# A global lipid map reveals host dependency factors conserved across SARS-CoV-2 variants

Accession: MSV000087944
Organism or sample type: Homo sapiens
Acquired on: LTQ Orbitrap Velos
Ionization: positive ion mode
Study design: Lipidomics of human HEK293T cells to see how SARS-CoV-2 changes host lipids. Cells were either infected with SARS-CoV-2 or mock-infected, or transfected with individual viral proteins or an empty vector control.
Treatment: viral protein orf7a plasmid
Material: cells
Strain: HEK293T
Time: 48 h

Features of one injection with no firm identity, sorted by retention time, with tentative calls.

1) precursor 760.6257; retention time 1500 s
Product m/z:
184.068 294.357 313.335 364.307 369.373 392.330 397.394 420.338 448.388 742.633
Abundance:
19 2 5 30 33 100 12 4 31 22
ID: Best ion formula, uncertain: C43H87NO7P+. This scan alone may not settle the call.

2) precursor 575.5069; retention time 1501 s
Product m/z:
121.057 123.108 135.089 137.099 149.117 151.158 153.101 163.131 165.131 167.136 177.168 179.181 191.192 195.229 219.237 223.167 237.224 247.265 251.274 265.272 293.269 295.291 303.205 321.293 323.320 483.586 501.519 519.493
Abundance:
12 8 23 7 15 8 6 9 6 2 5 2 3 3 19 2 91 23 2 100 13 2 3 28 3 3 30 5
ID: Best ion formula, uncertain: C37H67O4+. This scan alone may not settle the call. Much of the strong signal is not assigned to this ion.

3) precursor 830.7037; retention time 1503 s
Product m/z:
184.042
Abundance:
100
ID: Best ion formula, uncertain: C48H97NO7P+.

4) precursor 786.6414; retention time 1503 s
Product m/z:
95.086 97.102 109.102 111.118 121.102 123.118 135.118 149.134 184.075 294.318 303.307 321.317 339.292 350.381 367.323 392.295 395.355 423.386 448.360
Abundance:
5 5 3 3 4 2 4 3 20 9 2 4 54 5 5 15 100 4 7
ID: A weak lead: PE O-40:2, C45H88NO7P, [M+H]+. (p = 0.62).
Assigned peaks: 95.086 C7H11+; 97.102 C7H13+; 184.075 C5H15NO4P+; 294.318 C20H40N+; 339.292 C21H39O3+; 350.381 C24H48N+; 367.323 C23H43O3+; 392.295 C20H43NO4P+; 395.355 C25H47O3+; 423.386 C27H51O3+

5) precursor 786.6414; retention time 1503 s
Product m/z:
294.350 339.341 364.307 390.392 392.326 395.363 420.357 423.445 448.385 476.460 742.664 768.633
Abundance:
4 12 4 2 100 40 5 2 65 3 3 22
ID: Best ion formula, uncertain: C45H89NO7P+. This scan alone may not settle the call.

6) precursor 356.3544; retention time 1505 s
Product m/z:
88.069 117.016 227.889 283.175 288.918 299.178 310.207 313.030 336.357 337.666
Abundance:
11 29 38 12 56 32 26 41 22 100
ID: Best ion formula, uncertain: C22H46NO2+. Much of the strong signal is not assigned to this ion.

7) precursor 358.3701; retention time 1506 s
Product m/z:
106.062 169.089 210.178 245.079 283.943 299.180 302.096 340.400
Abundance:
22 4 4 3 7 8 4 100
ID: Ion formula C22H48NO2+; adduct and structure open. This scan alone may not settle the call.

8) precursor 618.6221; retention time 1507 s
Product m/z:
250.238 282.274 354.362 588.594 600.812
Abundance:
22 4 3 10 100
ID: Reads as inorganic or metal-containing ion. (p = 0.80)

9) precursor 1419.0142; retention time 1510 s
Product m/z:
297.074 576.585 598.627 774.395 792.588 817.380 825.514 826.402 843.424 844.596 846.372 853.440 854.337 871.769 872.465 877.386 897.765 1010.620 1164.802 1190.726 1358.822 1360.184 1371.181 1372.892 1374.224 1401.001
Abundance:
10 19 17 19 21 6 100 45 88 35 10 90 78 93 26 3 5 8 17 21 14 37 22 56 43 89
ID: Best ion formula, uncertain: C77H146NO17P2+. Much of the strong signal is not assigned to this ion.

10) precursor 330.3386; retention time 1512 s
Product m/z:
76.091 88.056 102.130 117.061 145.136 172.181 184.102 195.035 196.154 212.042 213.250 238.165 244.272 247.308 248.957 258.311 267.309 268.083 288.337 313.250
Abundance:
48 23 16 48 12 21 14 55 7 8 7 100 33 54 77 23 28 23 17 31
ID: Best ion formula, uncertain: C20H44NO2+. Much of the strong signal is not assigned to this ion.

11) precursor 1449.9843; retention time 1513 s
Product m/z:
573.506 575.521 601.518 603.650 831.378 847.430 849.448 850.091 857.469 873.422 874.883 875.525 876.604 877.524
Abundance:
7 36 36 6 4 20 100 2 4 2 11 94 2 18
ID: Best ion formula, uncertain: C79H144NaO17P2+. This ion alone may not settle the call. Much of the strong signal is not assigned to this ion.

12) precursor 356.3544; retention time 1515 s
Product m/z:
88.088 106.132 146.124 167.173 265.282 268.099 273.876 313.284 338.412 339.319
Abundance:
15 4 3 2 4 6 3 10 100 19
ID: Best ion formula, uncertain: C22H46NO2+. Much of the strong signal is not assigned to this ion.

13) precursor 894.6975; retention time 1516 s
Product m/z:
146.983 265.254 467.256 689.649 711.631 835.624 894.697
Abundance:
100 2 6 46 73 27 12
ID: A weak lead: PC 42:1, C50H98NO8P, [M+Na]+. This ion alone may not settle the call. (p = 0.55).
Assigned peaks: 146.983 C2H5NaO4P+; 467.256 C23H41NaO6P+; 689.649 C45H85O4+; 835.624 C47H89NaO8P+; 894.697 precursor

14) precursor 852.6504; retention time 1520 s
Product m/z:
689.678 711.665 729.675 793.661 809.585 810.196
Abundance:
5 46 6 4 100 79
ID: Ion formula C47H92NNaO8P+; adduct and structure open. This scan alone may not settle the call.

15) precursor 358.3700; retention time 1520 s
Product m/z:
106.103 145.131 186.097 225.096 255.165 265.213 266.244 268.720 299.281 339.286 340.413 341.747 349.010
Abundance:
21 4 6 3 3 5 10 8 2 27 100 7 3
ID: Best ion formula, uncertain: C22H48NO2+. Much of the strong signal is not assigned to this ion.

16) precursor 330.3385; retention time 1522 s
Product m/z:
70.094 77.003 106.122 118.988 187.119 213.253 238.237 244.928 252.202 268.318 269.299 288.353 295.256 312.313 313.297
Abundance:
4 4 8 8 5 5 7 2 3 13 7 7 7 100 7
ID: Best ion formula, uncertain: C20H44NO2+. Much of the strong signal is not assigned to this ion.

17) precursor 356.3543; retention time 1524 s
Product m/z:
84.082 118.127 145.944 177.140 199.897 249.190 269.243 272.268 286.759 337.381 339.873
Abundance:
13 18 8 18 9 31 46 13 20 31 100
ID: Likely formula C22H45NO2 ([M+H]+, ion C22H46NO2+). Much of the strong signal is not assigned to this ion.

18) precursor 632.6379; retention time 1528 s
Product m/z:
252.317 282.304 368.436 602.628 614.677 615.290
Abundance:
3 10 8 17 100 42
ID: Ion formula C42H82NO2+; adduct and structure open. This scan alone may not settle the call. Much of the strong signal is not assigned to this ion.

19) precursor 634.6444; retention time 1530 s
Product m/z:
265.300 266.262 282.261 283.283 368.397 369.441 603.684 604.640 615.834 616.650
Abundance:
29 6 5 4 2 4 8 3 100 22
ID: Ion formula C42H82NO2+; adduct and structure open. The selected precursor is its M+2 isotope peak.
